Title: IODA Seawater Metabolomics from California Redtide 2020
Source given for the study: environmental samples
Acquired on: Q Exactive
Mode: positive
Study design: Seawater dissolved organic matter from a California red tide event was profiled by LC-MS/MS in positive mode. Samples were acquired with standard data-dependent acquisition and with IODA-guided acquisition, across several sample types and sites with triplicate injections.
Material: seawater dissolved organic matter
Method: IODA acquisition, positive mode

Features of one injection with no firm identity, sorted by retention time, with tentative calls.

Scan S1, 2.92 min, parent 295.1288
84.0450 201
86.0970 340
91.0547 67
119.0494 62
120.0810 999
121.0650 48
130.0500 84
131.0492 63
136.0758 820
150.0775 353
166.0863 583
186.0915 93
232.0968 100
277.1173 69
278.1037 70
Neutral losses: C5H7NO3 to 166.0863. Assigned ions: 232.0968 C13H14NO3+, 166.0863 C9H12NO2+, 136.0758 C8H10NO+, 120.0810 C8H10N+, 86.0970 C5H12N+, 84.0450 C4H6NO+. [M+H]+ of C14H18N2O5, probably Glutamylphenylalanine, NC(CCC(=O)NC(Cc1ccccc1)C(=O)O)C(=O)O.
Candidates for C14H18N2O5 [M+H]+, with the chance of each: Glutamylphenylalanine, NC(CCC(=O)NC(Cc1ccccc1)C(=O)O)C(=O)O: 0.76; something else: 0.24

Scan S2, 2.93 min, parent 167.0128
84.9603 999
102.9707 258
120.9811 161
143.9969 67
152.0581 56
Reads as inorganic or metal-containing ion.

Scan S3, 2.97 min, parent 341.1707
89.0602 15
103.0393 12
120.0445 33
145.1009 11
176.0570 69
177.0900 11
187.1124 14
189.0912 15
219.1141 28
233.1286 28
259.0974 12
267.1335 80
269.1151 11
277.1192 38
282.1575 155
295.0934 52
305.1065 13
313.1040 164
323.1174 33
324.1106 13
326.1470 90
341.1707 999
Reads as metal adduct ion.

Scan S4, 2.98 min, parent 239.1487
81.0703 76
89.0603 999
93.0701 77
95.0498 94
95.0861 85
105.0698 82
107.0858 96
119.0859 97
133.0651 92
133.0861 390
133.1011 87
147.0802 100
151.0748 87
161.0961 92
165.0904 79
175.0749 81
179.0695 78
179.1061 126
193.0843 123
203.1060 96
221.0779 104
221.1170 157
Main product ions: 151.0748 C9H11O2+, 119.0859 C9H11+, 107.0858 C8H11+, 95.0861 C7H11+, 95.0498 C6H7O+, 89.0603 C4H9O2+. Tentatively pentaethylene glycol, OCCOCCOCCOCCOCCO or a related isomer (C10H22O6, [M+H]+).
Candidates for C10H22O6 [M+H]+, with the chance of each: pentaethylene glycol, OCCOCCOCCOCCOCCO: 0.43; something else: 0.57

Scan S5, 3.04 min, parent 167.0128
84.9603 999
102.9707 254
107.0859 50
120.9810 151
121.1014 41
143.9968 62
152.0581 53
Reads as inorganic or metal-containing ion.

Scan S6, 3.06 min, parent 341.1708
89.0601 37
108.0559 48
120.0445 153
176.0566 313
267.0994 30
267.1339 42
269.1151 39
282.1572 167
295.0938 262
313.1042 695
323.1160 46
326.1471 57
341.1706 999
By mass alone: 108.0559 C5H6N3+, 89.0601 C4H9O2+. No formula scored well. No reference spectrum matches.

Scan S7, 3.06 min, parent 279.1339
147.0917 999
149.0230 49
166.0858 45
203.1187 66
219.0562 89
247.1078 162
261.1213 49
Neutral losses: CH4O to 247.1078, C5H8O4 to 147.0917. Tentatively alpha-ribazole, Cc1cc2ncn(C3OC(CO)C(O)C3O)c2cc1C (C14H18N2O4, [M+H]+).
Candidates for C14H18N2O4 [M+H]+, with the chance of each: alpha-ribazole, Cc1cc2ncn(C3OC(CO)C(O)C3O)c2cc1C: 0.65; something else: 0.35

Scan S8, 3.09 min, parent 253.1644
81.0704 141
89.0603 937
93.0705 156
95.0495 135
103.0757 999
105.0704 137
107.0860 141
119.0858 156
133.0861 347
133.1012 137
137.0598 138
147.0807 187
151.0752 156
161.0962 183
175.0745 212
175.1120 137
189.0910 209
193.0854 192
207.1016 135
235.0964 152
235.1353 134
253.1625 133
Tentatively 2,5,8,11,14-Pentaoxahexadecan-16-ol, COCCOCCOCCOCCOCCO or a related isomer (C11H24O6, [M+H]+). Class: Organooxygen compounds.
Candidates for C11H24O6 [M+H]+, with the chance of each: 2,5,8,11,14-Pentaoxahexadecan-16-ol, COCCOCCOCCOCCOCCO: 0.34; something else: 0.66

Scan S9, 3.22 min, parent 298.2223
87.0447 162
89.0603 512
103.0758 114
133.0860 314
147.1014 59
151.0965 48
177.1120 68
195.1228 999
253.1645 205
Neutral losses: C2H7N to 253.1645. Peaks explained: 253.1645 C11H25O6+, 195.1228 C8H19O5+, 147.1014 C7H15O3+, 103.0758 C5H11O2+, 89.0603 C4H9O2+, 87.0447 C4H7O2+. Tentative composition C13H32NO6+.

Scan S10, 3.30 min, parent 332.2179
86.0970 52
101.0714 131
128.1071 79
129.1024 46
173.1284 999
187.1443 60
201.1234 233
Ion C15H30N3O5+, likely [M+H]+ of C15H29N3O5; structure open.
Candidates for C15H29N3O5 [M+H]+, with the chance of each: Thr-Val-Leu, CC(C)CC(NC(=O)C(NC(=O)C(N)C(C)O)C(C)C)C(=O)O: 0.21; Thr-Val-Ile, CCC(C)C(NC(=O)C(NC(=O)C(N)C(C)O)C(C)C)C(=O)O: 0.09; something else: 0.70

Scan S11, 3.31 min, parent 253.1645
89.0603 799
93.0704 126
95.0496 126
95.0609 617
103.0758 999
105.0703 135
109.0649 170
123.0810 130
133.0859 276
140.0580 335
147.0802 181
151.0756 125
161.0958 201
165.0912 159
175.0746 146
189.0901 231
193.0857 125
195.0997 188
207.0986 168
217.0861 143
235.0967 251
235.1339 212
Likely 2,5,8,11,14-Pentaoxahexadecan-16-ol, COCCOCCOCCOCCOCCO or a close isomer (C11H24O6, [M+H]+).
Candidates for C11H24O6 [M+H]+, with the chance of each: 2,5,8,11,14-Pentaoxahexadecan-16-ol, COCCOCCOCCOCCOCCO: 0.27; something else: 0.73

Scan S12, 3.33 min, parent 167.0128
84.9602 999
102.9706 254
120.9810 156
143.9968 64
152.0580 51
Reads as inorganic or metal-containing ion.

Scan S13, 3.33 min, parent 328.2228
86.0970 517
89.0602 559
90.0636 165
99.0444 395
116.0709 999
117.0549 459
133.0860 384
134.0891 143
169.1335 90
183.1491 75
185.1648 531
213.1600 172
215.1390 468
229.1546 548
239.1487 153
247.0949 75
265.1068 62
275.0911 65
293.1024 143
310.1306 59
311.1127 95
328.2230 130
Assigned ions: 229.1546 C11H21N2O3+, 215.1390 C10H19N2O3+, 185.1648 C10H21N2O+, 117.0549 C5H9O3+, 116.0709 C5H10NO2+, 86.0970 C5H12N+. Tentatively Ile-Val-Pro, CCC(C)C(N)C(=O)NC(C(=O)N1CCCC1C(=O)O)C(C)C or a related isomer (C16H29N3O4, [M+H]+).

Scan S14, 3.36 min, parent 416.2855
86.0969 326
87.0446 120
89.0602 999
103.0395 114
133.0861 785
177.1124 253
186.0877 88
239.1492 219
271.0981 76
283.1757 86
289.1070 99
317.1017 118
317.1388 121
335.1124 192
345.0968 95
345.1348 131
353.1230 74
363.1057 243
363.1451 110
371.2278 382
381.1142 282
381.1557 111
Neutral losses: C2H7N to 371.2278. Tentative composition C18H42NO9+. Class: Organooxygen compounds. A better scan would help confirm this.

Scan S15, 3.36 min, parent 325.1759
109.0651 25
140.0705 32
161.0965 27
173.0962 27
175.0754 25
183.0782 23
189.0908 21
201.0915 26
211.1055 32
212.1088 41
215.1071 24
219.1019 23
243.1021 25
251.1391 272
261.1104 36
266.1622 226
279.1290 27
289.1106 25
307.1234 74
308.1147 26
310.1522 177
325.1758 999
Reads as calcium adduct ion (CaC10H29N4O5+).
